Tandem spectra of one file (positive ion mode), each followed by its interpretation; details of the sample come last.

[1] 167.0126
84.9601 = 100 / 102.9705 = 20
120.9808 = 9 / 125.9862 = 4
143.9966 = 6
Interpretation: Likely inorganic or metal-containing ion. Eluted at 2.2 min.

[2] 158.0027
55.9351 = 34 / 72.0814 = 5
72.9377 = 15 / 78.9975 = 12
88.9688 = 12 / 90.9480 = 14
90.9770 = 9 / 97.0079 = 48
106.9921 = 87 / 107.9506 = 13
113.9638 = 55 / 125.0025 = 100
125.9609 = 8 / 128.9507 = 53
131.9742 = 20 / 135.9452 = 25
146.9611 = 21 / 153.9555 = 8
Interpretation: Reads as iron adduct ion (FeC5H10O2+). A better scan would help confirm this. Eluted at 2.2 min.

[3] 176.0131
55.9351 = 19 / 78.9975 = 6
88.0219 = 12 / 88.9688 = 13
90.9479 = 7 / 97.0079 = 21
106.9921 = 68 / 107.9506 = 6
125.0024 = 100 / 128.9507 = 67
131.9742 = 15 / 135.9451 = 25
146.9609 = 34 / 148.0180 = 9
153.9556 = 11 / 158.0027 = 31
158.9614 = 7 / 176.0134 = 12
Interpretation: Likely inorganic or metal-containing ion. A better scan would help confirm this. Eluted at 2.2 min.

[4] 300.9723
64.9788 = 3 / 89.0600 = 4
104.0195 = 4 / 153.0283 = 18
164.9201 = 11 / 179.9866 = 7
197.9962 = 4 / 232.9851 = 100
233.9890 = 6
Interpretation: Likely inorganic or metal-containing ion. Eluted at 2.2 min.

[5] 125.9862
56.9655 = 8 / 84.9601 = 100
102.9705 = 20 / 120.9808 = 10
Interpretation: Reads as calcium adduct ion (CaC3H4NO2+). Eluted at 2.2 min.

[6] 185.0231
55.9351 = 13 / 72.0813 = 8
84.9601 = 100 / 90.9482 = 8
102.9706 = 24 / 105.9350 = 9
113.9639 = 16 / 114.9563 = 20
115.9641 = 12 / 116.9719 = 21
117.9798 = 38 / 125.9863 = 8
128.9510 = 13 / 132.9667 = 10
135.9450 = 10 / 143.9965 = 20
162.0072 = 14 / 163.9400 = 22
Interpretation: Likely inorganic or metal-containing ion. Eluted at 2.2 min.

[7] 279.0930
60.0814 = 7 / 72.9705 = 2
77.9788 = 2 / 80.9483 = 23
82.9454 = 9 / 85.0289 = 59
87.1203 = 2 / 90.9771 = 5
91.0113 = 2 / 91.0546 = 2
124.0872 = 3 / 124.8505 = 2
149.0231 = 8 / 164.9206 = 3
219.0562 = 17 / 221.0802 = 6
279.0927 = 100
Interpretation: Best ion formula, uncertain: C18H16OP+. A better scan would help confirm this. Eluted at 2.3 min.

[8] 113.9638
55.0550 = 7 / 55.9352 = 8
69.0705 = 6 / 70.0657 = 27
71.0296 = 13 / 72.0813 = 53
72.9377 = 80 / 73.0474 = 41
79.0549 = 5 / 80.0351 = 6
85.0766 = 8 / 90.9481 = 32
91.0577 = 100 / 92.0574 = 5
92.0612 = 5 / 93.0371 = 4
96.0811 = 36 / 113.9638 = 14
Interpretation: Reads as iron adduct ion (FeC2H4NO+). A better scan would help confirm this. Eluted at 2.3 min.

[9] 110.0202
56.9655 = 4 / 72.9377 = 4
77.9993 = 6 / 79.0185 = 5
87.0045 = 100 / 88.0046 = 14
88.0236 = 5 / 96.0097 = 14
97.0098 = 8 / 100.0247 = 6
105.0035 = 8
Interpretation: Reads as magnesium adduct ion (MgC2H4N3O+). A better scan would help confirm this. Eluted at 2.3 min.

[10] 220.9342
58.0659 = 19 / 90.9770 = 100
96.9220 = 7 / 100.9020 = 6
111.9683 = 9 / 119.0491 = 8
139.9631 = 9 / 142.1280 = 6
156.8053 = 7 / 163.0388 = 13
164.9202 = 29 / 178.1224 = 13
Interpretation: Likely inorganic or metal-containing ion. Eluted at 2.3 min.

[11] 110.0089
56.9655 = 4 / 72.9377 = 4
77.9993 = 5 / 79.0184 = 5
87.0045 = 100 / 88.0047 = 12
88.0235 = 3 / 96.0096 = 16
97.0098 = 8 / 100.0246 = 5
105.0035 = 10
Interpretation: Reads as magnesium adduct ion (MgC3H4NO2+). Eluted at 2.3 min.

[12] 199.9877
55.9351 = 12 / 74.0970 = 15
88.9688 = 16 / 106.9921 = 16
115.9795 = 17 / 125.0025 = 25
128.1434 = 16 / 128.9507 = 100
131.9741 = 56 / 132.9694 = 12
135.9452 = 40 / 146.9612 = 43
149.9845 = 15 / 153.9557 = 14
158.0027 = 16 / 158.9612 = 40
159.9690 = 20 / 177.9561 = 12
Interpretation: Likely inorganic or metal-containing ion. Eluted at 2.3 min.

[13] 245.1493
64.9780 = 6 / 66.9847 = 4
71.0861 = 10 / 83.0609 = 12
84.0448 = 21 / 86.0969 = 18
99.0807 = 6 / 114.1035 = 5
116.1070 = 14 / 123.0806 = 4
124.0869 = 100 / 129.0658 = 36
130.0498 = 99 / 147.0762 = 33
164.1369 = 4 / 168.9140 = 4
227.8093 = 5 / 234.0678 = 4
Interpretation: Tentatively hexanoylglutamine, CCCCCC(=O)NC(CCC(N)=O)C(=O)O (C11H20N2O4, [M+H]+). Class: Carboxylic acids and derivatives. Eluted at 2.3 min.
Ranked candidates for C11H20N2O4 [M+H]+: 0.54 hexanoylglutamine, CCCCCC(=O)NC(CCC(N)=O)C(=O)O | 0.05 isocaproylglutamine, CC(C)CCC(=O)NC(CCC(N)=O)C(=O)O | 0.41 not listed
Peak formulas, by exact mass: 147.0762: C5H11N2O3+ | 130.0498: C5H8NO3+ | 129.0658: C5H9N2O2+ | 123.0806: C8H11O+ | 116.1070: C6H14NO+ | 99.0807: C6H11O+ | 86.0969: C5H12N+ | 84.0448: C4H6NO+ | 83.0609: C4H7N2+ | 71.0861: C5H11+

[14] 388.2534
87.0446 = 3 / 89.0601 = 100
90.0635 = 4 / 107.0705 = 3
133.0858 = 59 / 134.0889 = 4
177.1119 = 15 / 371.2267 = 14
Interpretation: [M+NH4]+ of C16H34O9, probably Octaethylene glycol, OCCOCCOCCOCCOCCOCCOCCOCCO. Class: Organooxygen compounds. Eluted at 2.3 min.
Ranked candidates for C16H34O9 [M+NH4]+: 0.89 Octaethylene glycol, OCCOCCOCCOCCOCCOCCOCCOCCO | 0.11 not listed
Peak formulas, by exact mass: 371.2267: C16H35O9+ | 177.1119: C8H17O4+ | 133.0858: C6H13O3+ | 89.0601: C4H9O2+

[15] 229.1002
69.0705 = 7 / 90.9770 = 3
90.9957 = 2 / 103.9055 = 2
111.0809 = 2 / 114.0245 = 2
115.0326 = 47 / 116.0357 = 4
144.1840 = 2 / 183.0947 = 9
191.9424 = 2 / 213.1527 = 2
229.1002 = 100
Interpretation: Likely formula C10H16N2O2S ([M+H]+, ion C10H17N2O2S+). Eluted at 2.3 min.
Peak formulas, by exact mass: 229.1002: C10H17N2O2S+ precursor | 183.0947: C9H15N2S+ | 115.0326: C4H7N2S+ | 111.0809: C7H11O+ | 69.0705: C5H9+

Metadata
Organism: Homo sapiens
MS platform: Q Exactive
Run details: material: blood plasma
Project: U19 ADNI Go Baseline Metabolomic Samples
